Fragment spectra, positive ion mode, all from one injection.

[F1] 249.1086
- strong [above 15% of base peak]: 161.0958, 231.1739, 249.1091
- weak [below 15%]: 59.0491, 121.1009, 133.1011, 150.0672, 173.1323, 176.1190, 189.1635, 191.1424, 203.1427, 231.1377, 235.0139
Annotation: By mass alone: 133.1011 C10H13+, 121.1009 C9H13+, 59.0491 C3H7O+. Elutes at 25.1 min.

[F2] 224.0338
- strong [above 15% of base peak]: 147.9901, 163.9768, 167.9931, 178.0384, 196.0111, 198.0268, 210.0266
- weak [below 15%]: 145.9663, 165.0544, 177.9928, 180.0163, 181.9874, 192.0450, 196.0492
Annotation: Probably not a sample metabolite as such: calcium adduct ion, CaC7H10N3O3+. Elutes at 25.0 min.

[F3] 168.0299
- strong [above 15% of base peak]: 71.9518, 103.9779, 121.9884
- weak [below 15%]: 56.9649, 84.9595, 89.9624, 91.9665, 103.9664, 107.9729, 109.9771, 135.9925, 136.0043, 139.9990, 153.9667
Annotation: Likely inorganic or metal-containing ion. Elutes at 25.0 min.

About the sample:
Mass spectrometer: Q Exactive HF
This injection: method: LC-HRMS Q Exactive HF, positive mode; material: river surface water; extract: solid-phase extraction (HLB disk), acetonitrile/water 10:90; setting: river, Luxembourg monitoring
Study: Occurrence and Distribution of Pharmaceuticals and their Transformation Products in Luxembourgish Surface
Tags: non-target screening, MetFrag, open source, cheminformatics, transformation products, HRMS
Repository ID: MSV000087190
